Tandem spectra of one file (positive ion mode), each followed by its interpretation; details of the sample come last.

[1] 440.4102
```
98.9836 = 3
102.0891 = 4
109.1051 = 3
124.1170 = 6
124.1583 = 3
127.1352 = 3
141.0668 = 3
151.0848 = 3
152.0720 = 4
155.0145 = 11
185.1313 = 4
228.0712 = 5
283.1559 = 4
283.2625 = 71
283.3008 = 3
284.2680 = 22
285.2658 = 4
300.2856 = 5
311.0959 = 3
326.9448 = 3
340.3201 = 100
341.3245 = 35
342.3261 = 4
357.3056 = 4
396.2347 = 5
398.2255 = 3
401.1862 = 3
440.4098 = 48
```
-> Ion C27H54NO3+, likely [M+H]+ of C27H53NO3; structure open. This scan alone may not settle the call. RT 6.8 min.
Assigned peaks: 440.4098 = precursor | 340.3201 = C21H42NO2+ | 283.2625 = C18H35O2+
Structure candidates for C27H53NO3 [M+H]+, most likely first: CCCCCCCCCCCCCCCC(=O)OCCN1C(C)(C)CC(O)CC1(C)C (in silico) (18%) | something else (82%)

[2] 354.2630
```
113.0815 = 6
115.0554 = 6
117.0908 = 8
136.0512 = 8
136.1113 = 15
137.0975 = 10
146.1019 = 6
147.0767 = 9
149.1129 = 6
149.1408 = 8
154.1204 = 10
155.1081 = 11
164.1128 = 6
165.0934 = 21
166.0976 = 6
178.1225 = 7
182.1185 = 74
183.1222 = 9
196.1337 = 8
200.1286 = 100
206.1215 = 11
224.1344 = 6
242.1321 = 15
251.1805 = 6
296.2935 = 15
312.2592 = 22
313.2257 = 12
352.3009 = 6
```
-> Ion C20H36NO4+, likely [M+H]+ of C20H35NO4; structure open. RT 6.1 min.
Assigned peaks: 251.1805 = C19H23+ | 200.1286 = C10H18NO3+ | 196.1337 = C11H18NO2+ | 182.1185 = C10H16NO2+ | 178.1225 = C11H16NO+ | 136.1113 = C9H14N+ | 117.0908 = C6H13O2+ | 115.0554 = C9H7+

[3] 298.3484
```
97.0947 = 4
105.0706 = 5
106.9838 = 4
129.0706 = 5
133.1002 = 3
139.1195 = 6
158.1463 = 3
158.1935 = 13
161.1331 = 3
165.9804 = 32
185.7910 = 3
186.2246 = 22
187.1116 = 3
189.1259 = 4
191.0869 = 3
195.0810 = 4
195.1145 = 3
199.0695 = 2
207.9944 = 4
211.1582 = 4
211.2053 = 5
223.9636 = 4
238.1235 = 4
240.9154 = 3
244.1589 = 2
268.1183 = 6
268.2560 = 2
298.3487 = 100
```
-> Composition C20H44N+; not identified further. This scan alone may not settle the call. RT 6.4 min.

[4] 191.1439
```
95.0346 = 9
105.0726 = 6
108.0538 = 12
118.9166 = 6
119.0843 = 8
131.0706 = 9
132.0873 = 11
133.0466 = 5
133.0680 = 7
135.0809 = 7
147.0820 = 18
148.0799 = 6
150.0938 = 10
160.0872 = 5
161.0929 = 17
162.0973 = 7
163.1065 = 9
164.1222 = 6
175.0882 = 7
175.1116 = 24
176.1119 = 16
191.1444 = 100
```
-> Ion formula probably C13H19O+. This scan alone may not settle the call. RT 6.8 min.

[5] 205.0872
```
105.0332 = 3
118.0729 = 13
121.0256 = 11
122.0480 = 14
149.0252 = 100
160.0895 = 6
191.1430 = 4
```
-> Ion formula probably C12H13O3+. This scan alone may not settle the call. Much of the strong signal is not assigned to this ion. RT 6.5 min.

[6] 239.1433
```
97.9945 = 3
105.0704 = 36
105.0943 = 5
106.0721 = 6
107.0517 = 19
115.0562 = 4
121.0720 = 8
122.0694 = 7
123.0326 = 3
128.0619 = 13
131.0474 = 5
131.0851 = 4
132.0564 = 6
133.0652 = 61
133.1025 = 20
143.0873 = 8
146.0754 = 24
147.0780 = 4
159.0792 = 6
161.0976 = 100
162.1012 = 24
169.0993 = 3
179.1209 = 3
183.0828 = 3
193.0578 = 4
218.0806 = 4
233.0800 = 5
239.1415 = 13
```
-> Ion C17H19O+, likely [M+H]+ of C17H18O; structure open. RT 6.8 min.

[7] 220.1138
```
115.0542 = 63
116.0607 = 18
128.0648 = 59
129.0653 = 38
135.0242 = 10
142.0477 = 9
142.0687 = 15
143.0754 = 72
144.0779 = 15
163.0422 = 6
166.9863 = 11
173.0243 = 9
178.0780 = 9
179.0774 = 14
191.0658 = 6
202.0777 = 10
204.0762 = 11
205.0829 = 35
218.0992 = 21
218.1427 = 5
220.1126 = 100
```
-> Composition C16H14N+; not identified further. This scan alone may not settle the call. Much of the strong signal is not assigned to this ion. RT 6.2 min.

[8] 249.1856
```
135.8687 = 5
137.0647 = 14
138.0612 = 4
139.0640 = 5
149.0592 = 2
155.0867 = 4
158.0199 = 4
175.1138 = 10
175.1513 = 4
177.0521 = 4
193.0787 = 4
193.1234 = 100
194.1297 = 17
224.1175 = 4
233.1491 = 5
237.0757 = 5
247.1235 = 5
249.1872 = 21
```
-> Ion formula probably C16H25O2+. This scan alone may not settle the call. RT 6.1 min.
Assigned peaks: 249.1872 = precursor | 193.1234 = C12H17O2+ (C4H8 lost)

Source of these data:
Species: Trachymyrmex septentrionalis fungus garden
Instrument: maXis
Study design: Fungus garden extracts from Trachymyrmex septentrionalis ant colonies were profiled by LC-MS/MS to test an ion identity networking workflow. The design is observational across colonies, with methanol blanks and a standard mix.
Run details: method: reverse phase C18, ESI positive, maXis Q-TOF; latitude and longitude as deposited: 34.68 N, 78.60 W; extract: dichloromethane-methanol 2:1; material: fungus garden
Project: IIN - Fungus-growing T. septentrionalis Gardens Extracts LC-MS/MS
MassIVE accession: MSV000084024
